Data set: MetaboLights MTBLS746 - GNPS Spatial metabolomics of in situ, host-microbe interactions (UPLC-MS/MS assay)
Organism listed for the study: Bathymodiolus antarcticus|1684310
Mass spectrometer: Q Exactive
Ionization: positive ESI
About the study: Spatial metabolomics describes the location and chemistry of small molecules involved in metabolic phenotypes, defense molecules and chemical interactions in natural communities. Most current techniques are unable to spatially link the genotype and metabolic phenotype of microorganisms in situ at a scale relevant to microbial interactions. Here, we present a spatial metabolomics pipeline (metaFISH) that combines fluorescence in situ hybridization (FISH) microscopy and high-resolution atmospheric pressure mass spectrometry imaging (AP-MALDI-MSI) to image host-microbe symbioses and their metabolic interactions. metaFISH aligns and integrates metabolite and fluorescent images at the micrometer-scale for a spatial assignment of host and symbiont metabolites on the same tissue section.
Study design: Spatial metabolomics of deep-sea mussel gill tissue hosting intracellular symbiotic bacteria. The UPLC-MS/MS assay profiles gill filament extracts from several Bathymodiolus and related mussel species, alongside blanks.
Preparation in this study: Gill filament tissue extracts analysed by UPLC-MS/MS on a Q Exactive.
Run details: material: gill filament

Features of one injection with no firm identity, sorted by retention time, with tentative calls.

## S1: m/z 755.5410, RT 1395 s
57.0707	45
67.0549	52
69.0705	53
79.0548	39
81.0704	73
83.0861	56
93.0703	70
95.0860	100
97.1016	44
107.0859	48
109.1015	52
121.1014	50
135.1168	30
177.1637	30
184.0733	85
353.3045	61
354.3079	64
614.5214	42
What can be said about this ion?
Composition C42H77NO8P+; not identified further. Class: Glycerophospholipids. The selected precursor is its M+1 isotope peak. Confidence 0.96.

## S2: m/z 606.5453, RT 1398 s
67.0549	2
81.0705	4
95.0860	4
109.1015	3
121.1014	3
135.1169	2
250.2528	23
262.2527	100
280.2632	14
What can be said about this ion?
C38H72NO4+; most likely C38H71NO4 as [M+H]+. No structure assigned. Confidence 0.92.
Peak assignments: 95.0860: C7H11+; 250.2528: C17H32N+; 262.2527: C18H32N+

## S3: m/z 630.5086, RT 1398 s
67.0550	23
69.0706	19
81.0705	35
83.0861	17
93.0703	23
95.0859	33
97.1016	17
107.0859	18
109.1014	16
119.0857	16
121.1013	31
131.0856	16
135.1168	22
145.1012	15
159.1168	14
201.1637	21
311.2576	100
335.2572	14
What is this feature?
Composition C39H68NO5+; not identified further. Confidence 1.00.
Peak assignments: 67.0550: C5H7+; 69.0706: C5H9+; 81.0705: C6H9+; 83.0861: C6H11+; 93.0703: C7H9+; 95.0859: C7H11+; 97.1016: C7H13+; 107.0859: C8H11+; 109.1014: C8H13+; 119.0857: C9H11+; 121.1013: C9H13+; 131.0856: C10H11+; 135.1168: C10H15+; 145.1012: C11H13+; 159.1168: C12H15+; 201.1637: C15H21+

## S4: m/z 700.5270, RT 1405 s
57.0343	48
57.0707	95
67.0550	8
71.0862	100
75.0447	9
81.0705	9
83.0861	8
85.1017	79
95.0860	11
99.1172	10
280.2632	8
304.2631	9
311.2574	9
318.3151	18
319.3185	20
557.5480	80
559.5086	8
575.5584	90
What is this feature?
C39H75NO7P+; most likely C39H74NO7P as [M+H]+. No structure assigned. Class: Glycerophospholipids. Confidence 0.83.
Peak assignments: 57.0343: C3H5O+; 57.0707: C4H9+; 67.0550: C5H7+; 71.0862: C5H11+; 75.0447: C3H7O2+; 81.0705: C6H9+; 83.0861: C6H11+; 85.1017: C6H13+; 95.0860: C7H11+; 99.1172: C7H15+; 559.5086: C37H67O3+

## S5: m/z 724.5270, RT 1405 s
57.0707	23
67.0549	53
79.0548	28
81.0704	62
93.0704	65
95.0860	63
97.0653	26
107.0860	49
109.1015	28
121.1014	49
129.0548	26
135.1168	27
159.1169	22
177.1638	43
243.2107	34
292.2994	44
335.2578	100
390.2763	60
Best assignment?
Composition C41H75NO7P+; not identified further. Confidence 0.99.
Peak assignments: 57.0707: C4H9+; 67.0549: C5H7+; 79.0548: C6H7+; 81.0704: C6H9+; 93.0704: C7H9+; 95.0860: C7H11+; 97.0653: C6H9O+; 107.0860: C8H11+; 109.1015: C8H13+; 121.1014: C9H13+; 129.0548: C6H9O3+; 135.1168: C10H15+; 159.1169: C12H15+; 177.1638: C13H21+; 243.2107: C18H27+; 390.2763: C24H38O4+•

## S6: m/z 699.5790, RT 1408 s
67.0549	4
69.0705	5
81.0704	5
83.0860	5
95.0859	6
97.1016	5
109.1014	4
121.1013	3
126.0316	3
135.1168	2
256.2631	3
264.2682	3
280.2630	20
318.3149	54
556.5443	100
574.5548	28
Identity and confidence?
Small ions: 97.1016 C7H13+, 95.0859 C7H11+, 83.0860 C6H11+.

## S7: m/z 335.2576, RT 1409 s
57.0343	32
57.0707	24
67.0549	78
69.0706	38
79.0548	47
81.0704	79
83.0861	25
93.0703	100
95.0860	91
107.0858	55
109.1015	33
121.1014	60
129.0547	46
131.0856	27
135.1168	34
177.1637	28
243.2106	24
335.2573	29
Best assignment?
Tentatively the lipid MG 18:3 (C21H36O4, [M+H-H2O]+). Confidence 0.67.
Peak assignments: 57.0343: C3H5O+; 57.0707: C4H9+; 67.0549: C5H7+; 69.0706: C5H9+; 79.0548: C6H7+; 81.0704: C6H9+; 83.0861: C6H11+; 93.0703: C7H9+; 95.0860: C7H11+; 107.0858: C8H11+; 109.1015: C8H13+; 121.1014: C9H13+; 129.0547: C6H9O3+; 131.0856: C10H11+; 135.1168: C10H15+; 177.1637: C13H21+; 243.2106: C18H27+ loss of C3H8O3; 335.2573: C21H35O3+ precursor

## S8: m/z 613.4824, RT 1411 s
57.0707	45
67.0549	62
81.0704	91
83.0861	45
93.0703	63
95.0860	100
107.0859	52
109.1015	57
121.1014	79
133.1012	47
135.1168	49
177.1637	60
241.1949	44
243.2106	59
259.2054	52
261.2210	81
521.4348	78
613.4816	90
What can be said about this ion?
Ion formula probably C39H65O5+.
Peak assignments: 57.0707: C4H9+; 67.0549: C5H7+; 81.0704: C6H9+; 83.0861: C6H11+; 93.0703: C7H9+; 95.0860: C7H11+; 107.0859: C8H11+; 109.1015: C8H13+; 121.1014: C9H13+; 133.1012: C10H13+; 135.1168: C10H15+; 177.1637: C13H21+; 241.1949: C18H25+; 243.2106: C18H27+; 259.2054: C18H27O+; 261.2210: C18H29O+; 613.4816: C39H65O5+ precursor

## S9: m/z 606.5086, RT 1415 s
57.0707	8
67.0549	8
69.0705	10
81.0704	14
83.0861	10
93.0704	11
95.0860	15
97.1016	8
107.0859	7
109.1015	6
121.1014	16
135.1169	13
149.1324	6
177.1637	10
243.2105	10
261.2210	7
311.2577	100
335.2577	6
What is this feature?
Composition C37H68NO5+; not identified further.

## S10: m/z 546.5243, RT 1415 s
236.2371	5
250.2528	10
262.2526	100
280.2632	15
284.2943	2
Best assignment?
Composition C36H68NO2+; not identified further.

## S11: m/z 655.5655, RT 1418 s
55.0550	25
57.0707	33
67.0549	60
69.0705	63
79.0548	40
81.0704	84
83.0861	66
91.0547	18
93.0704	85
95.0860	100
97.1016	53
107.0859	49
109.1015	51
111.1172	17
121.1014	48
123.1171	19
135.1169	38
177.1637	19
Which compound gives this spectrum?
Ion formula probably C43H75O4+.
Peak assignments: 55.0550: C4H7+; 57.0707: C4H9+; 67.0549: C5H7+; 69.0705: C5H9+; 79.0548: C6H7+; 81.0704: C6H9+; 83.0861: C6H11+; 91.0547: C7H7+; 93.0704: C7H9+; 95.0860: C7H11+; 97.1016: C7H13+; 107.0859: C8H11+; 109.1015: C8H13+; 111.1172: C8H15+; 121.1014: C9H13+; 123.1171: C9H15+; 135.1169: C10H15+; 177.1637: C13H21+

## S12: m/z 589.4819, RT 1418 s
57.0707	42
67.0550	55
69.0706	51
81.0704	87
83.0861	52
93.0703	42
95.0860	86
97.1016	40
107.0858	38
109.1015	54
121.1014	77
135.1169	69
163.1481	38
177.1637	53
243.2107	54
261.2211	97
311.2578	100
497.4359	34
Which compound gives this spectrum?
Composition C37H65O5+; not identified further. Confidence 0.95.
Peak assignments: 57.0707: C4H9+; 67.0550: C5H7+; 69.0706: C5H9+; 81.0704: C6H9+; 83.0861: C6H11+; 93.0703: C7H9+; 95.0860: C7H11+; 97.1016: C7H13+; 107.0858: C8H11+; 109.1015: C8H13+; 121.1014: C9H13+; 135.1169: C10H15+; 163.1481: C12H19+; 177.1637: C13H21+; 243.2107: C18H27+; 261.2211: C18H29O+; 497.4359: C34H57O2+ loss of C3H8O3

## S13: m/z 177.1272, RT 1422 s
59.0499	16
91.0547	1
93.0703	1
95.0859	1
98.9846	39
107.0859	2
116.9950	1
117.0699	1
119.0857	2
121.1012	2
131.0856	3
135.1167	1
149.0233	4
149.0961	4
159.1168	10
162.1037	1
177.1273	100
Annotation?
Composition C12H17O+; not identified further.

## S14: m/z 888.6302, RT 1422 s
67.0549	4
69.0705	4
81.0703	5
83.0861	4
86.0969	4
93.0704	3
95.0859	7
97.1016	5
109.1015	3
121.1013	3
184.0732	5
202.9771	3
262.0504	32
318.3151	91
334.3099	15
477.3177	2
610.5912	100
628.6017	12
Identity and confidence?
Small ions: 95.0859 C7H11+, 81.0703 C6H9+.

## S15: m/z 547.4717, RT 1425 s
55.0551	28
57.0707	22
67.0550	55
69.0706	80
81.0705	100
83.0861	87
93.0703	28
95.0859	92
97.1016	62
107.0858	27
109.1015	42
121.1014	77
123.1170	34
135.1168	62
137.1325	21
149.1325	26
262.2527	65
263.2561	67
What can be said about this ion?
C35H63O4+; most likely C35H64O5 as [M+H-H2O]+. No structure assigned. This scan alone may not settle the call. Confidence 0.88.
Peak assignments: 55.0551: C4H7+; 57.0707: C4H9+; 67.0550: C5H7+; 69.0706: C5H9+; 81.0705: C6H9+; 83.0861: C6H11+; 93.0703: C7H9+; 95.0859: C7H11+; 97.1016: C7H13+; 107.0858: C8H11+; 109.1015: C8H13+; 121.1014: C9H13+; 123.1170: C9H15+; 135.1168: C10H15+; 137.1325: C10H17+; 149.1325: C11H17+

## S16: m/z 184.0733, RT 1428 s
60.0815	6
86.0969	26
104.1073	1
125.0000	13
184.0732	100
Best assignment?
Composition C5H15NO4P+; not identified further. Confidence 1.00.
Ranked candidates for C5H14NO4P [M]+: 0.49 Phosphocholine, C[N+](C)(C)CCOP(=O)([O-])O; 0.51 none of these
Peak assignments: 60.0815: C3H10N+; 86.0969: C5H12N+ loss of H3PO4; 125.0000: C2H6O4P+ loss of C3H9N; 184.0732: C5H15NO4P+ precursor

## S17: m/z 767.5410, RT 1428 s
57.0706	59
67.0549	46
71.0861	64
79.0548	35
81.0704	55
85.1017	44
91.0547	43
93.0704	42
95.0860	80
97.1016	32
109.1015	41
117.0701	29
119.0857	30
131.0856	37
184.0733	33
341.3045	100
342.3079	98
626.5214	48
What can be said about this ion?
Composition C43H77NO8P+; not identified further. The selected precursor is its M+1 isotope peak. Confidence 0.97.

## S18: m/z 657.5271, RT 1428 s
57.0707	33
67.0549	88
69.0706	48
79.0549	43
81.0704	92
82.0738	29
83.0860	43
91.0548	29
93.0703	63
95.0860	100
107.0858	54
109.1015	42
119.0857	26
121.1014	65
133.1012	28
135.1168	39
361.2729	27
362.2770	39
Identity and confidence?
Ion formula probably C41H70NO5+.

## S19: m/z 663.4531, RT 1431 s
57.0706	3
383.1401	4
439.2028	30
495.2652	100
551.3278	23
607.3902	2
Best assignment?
Likely Tris(2,4-di-tert-butylphenyl)phosphate, CC(C)(C)c1ccc(OP(=O)(Oc2ccc(C(C)(C)C)cc2C(C)(C)C)Oc2ccc(C(C)(C)C)cc2C(C)(C)C)c(C(C)(C)C)c1 (C42H63O4P, [M+H]+).

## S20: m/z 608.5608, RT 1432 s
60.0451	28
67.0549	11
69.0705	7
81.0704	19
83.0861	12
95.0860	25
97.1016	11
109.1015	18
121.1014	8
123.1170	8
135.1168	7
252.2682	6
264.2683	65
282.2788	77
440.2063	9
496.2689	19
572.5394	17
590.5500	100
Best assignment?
Composition C38H74NO4+; not identified further.

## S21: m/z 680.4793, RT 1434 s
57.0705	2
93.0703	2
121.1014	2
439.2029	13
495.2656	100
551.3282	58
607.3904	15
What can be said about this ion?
Ion formula probably C42H67NO4P+.

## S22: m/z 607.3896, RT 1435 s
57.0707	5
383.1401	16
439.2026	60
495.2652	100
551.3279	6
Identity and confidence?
C38H56O4P+; most likely C38H55O4P as [M+H]+. No structure assigned.

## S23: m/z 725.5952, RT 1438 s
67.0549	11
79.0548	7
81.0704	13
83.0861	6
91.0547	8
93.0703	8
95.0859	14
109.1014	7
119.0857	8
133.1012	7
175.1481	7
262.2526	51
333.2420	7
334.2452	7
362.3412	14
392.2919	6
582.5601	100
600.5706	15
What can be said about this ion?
Small ions: 133.1012 C10H13+, 119.0857 C9H11+, 109.1014 C8H13+, 95.0859 C7H11+, 93.0703 C7H9+, 91.0547 C7H7+, 83.0861 C6H11+, 81.0704 C6H9+, 79.0548 C6H7+.

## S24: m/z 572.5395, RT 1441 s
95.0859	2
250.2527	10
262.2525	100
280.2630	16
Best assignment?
Composition C38H70NO2+; not identified further.

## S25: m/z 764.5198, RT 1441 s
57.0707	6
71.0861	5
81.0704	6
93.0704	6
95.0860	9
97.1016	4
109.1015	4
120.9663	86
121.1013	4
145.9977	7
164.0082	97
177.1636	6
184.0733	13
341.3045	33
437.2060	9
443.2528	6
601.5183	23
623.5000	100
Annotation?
Composition C41H76NNaO8P+; not identified further.
